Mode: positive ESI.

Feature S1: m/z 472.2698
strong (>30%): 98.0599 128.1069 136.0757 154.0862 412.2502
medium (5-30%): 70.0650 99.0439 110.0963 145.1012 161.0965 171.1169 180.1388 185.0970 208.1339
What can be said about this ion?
Ion formula C27H38NO6+; adduct and structure open. Estimated probability 1.00. Retention 362 s.
Peaks: 70.0650: C4H8N+; 98.0599: C5H8NO+; 99.0439: C5H7O2+; 110.0963: C7H12N+; 128.1069: C7H14NO+; 136.0757: C8H10NO+; 145.1012: C11H13+; 154.0862: C8H12NO2+; 161.0965: C11H13O+; 171.1169: C13H15+; 180.1388: C11H18NO+; 185.0970: C13H13O+; 208.1339: C12H18NO2+
Possible structures (probability): CC(=O)OC(C)C=CC(=O)NC1CC(C)C(CC=C(C)C=CC2OC(C)(O)CC3(CO3)C2O)OC1C as [M+H-2H2O]+ (9%); C=C1CC2(CO2)C(O)C(C=CC(C)=CCC2OC(C)C(NC(=O)C=CC(C)OC(C)=O)CC2C)O1 as [M+H-H2O]+ (8%); something else (83%)

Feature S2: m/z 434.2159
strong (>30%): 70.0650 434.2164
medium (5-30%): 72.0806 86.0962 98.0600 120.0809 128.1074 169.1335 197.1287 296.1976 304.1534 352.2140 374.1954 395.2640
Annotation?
Fragments with one fitting formula: 169.1335 C9H17N2O+, 128.1074 C7H14NO+, 120.0809 C8H10N+, 98.0600 C5H8NO+, 86.0962 C5H12N+, 72.0806 C4H10N+, 70.0650 C4H8N+. Often a marker: 86.0962 (leucine or isoleucine immonium), 70.0650 (proline immonium); isomers are possible. Formula: undetermined. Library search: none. Retention 375 s.

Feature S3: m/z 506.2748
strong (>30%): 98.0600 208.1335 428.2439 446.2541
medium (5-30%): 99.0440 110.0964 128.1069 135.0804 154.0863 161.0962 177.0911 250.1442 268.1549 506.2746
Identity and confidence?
Likely formula C27H39NO8 ([M+H]+, ion C27H40NO8+). Likely class: Fatty Acyls. Estimated probability 0.80. Retention 364 s.
Peaks: 98.0600: C5H8NO+; 99.0440: C5H7O2+; 110.0964: C7H12N+; 128.1069: C7H14NO+; 135.0804: C9H11O+; 154.0863: C8H12NO2+; 161.0962: C11H13O+; 177.0911: C11H13O2+; 208.1335: C12H18NO2+; 250.1442: C14H20NO3+; 268.1549: C14H22NO4+; 428.2439: C25H34NO5+; 446.2541: C25H36NO6+; 506.2746: C27H40NO8+ (precursor)

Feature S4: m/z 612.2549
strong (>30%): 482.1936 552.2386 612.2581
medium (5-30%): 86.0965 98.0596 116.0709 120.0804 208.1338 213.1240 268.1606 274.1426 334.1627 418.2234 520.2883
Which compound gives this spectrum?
Fragments with one fitting formula: 120.0804 C8H10N+, 116.0709 C5H10NO2+, 86.0965 C5H12N+. Often a marker: 86.0965 (leucine or isoleucine immonium); isomers are possible. Formula: undetermined. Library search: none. Retention 366 s.

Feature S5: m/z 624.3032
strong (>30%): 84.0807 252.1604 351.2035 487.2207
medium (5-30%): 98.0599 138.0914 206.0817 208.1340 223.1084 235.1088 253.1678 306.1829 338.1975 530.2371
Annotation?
Fragments with one fitting formula: 138.0914 C8H12NO+, 98.0599 C5H8NO+, 84.0807 C5H10N+. Often a marker: 84.0807 (lysine or pipecolate immonium); isomers are possible. Formula: undetermined. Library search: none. Retention 370 s.

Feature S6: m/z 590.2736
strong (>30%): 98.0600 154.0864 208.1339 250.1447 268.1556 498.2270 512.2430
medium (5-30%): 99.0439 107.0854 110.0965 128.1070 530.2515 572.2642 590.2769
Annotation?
Tentative composition C28H45ClNO10+. Estimated probability 0.54. Retention 371 s.
Peaks: 98.0600: C5H8NO+; 99.0439: C5H7O2+; 107.0854: C8H11+; 110.0965: C7H12N+; 128.1070: C7H14NO+; 154.0864: C8H12NO2+; 208.1339: C12H18NO2+; 250.1447: C14H20NO3+; 498.2270: C25H37ClNO7+; 512.2430: C26H39ClNO7+; 530.2515: C26H41ClNO8+; 572.2642: C28H43ClNO9+; 590.2769: C28H45ClNO10+ (precursor)

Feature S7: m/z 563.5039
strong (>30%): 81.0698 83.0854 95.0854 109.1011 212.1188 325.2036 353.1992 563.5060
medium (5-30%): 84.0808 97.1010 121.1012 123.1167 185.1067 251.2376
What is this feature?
Fragments with one fitting formula: 123.1167 C9H15+, 121.1012 C9H13+, 109.1011 C8H13+, 97.1010 C7H13+, 95.0854 C7H11+, 84.0808 C5H10N+, 83.0854 C6H11+, 81.0698 C6H9+. Often a marker: 84.0808 (lysine or pipecolate immonium); isomers are possible. Formula: undetermined. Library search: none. Retention 361 s.

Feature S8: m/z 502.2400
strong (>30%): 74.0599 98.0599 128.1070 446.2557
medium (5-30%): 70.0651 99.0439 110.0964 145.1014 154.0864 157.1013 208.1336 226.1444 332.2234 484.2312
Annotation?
Candidate ion formulas, none certain: C22H36N3O10+, score 0.59; C25H37NNaO8+, score 0.30. The first would be C22H35N3O10 as [M+H]+. Assuming C22H36N3O10+: assigned ions: 332.2234 C20H30NO3+, 226.1444 C12H20NO3+, 208.1336 C12H18NO2+, 157.1013 C12H13+, 154.0864 C8H12NO2+, 145.1014 C11H13+, 128.1070 C7H14NO+, 110.0964 C7H12N+, 99.0439 C5H7O2+, 98.0599 C5H8NO+, 74.0599 C3H8NO+, 70.0651 C4H8N+. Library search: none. Retention 368 s.

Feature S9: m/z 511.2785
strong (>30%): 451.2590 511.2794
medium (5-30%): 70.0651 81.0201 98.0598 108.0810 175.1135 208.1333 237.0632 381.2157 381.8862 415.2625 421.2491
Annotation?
Tentative composition C29H39N2O6+. Another ion of the same compound would help confirm this. Estimated probability 0.60. Retention 374 s.
Peaks: 70.0651: C4H8N+; 98.0598: C5H8NO+; 108.0810: C7H10N+; 208.1333: C12H18NO2+; 381.2157: C23H29N2O3+; 421.2491: C26H33N2O3+; 451.2590: C27H35N2O4+; 511.2794: C29H39N2O6+ (precursor)

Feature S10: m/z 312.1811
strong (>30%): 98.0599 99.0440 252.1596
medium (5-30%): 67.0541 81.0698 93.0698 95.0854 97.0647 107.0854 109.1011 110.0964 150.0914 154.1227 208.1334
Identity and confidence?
Likely formula C16H25NO5 ([M+H]+, ion C16H26NO5+). Estimated probability 0.83. Retention 361 s.
Peaks: 67.0541: C5H7+; 81.0698: C6H9+; 93.0698: C7H9+; 95.0854: C7H11+; 97.0647: C6H9O+; 98.0599: C5H8NO+; 99.0440: C5H7O2+; 107.0854: C8H11+; 109.1011: C8H13+; 110.0964: C7H12N+; 150.0914: C9H12NO+; 154.1227: C9H16NO+; 208.1334: C12H18NO2+; 252.1596: C14H22NO3+
Possible structures for C16H25NO5 [M+H]+ (probability): CC(=O)OC(C)C=CC(=O)NC1CC(C)C(CC=O)OC1C (in silico) (14%); something else (86%)

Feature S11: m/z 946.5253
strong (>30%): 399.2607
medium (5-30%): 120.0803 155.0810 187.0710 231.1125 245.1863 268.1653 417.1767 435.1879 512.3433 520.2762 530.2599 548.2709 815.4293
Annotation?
Fragments with one fitting formula: 120.0803 C8H10N+. Often a marker: 120.0803 (phenylalanine immonium); isomers are possible. Formula: undetermined. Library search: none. Retention 371 s.

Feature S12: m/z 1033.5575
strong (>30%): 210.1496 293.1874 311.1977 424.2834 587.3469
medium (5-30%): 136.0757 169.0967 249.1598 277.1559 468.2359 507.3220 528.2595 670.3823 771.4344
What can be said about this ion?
Fragments with one fitting formula: 136.0757 C8H10NO+. Formula: undetermined. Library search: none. Retention 372 s.

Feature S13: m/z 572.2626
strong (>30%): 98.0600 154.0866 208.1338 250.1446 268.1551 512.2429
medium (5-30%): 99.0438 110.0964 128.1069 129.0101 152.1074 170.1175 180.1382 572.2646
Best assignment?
Tentatively Thailanstatin B, CC(=O)OC(C)C=CC(=O)NC1CC(C)C(CC=C(C)C=CC2OC(CC(=O)O)CC(O)(CCl)C2O)OC1C or a related isomer (C28H42ClNO9, [M+H]+). Estimated probability 0.51. Retention 366 s.
Peaks: 98.0600: C5H8NO+; 99.0438: C5H7O2+; 110.0964: C7H12N+; 128.1069: C7H14NO+; 129.0101: C6H6ClO+; 152.1074: C9H14NO+; 154.0866: C8H12NO2+; 170.1175: C9H16NO2+; 180.1382: C11H18NO+; 208.1338: C12H18NO2+; 250.1446: C14H20NO3+; 268.1551: C14H22NO4+; 512.2429: C26H39ClNO7+; 572.2646: C28H43ClNO9+ (precursor)
Possible structures for C28H42ClNO9 [M+H]+ (probability): Thailanstatin B, CC(=O)OC(C)C=CC(=O)NC1CC(C)C(CC=C(C)C=CC2OC(CC(=O)O)CC(O)(CCl)C2O)OC1C (32%); something else (68%)

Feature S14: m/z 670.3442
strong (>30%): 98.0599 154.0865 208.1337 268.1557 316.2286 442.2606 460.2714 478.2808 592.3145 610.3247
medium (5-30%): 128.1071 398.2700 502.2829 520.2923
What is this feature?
Likely formula C33H51NO13 ([M+H]+, ion C33H52NO13+). Estimated probability 0.85. Retention 374 s.
Peaks: 98.0599: C5H8NO+; 128.1071: C7H14NO+; 154.0865: C8H12NO2+; 208.1337: C12H18NO2+; 398.2700: C25H36NO3+; 442.2606: C26H36NO5+; 478.2808: C26H40NO7+; 520.2923: C28H42NO8+; 610.3247: C31H48NO11+

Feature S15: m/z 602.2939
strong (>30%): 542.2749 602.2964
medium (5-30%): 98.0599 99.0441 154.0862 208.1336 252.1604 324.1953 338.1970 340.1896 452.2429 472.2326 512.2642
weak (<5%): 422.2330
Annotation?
Likely formula C30H45NO10 ([M+Na]+, ion C30H45NNaO10+). This scan alone may not settle the call. Estimated probability 0.84. Retention 361 s.
Peaks: 98.0599: C5H8NO+; 99.0441: C5H7O2+; 154.0862: C8H12NO2+; 208.1336: C12H18NO2+; 252.1604: C14H22NO3+; 324.1953: C21H26NO2+; 338.1970: C18H28NO5+; 452.2429: C27H34NO5+; 472.2326: C26H34NO7+; 512.2642: C29H38NO7+; 542.2749: C30H40NO8+; 602.2964: C30H45NNaO10+ (precursor)
Possible structures for C30H45NO10 [M+Na]+ (probability): CC(=O)OCC1(O)CC(C=CC(C)=CCC2OC(C)C(NC(=O)C=CC(C)OC(C)=O)CC2C)OC(CC(=O)O)C1 (15%); something else (85%)

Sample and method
Species: Burkholderia
MS platform: Orbitrap ID-X
Method: Orbitrap ID-X LC-MS/MS
Medium: M9
Extract: butanol
Title: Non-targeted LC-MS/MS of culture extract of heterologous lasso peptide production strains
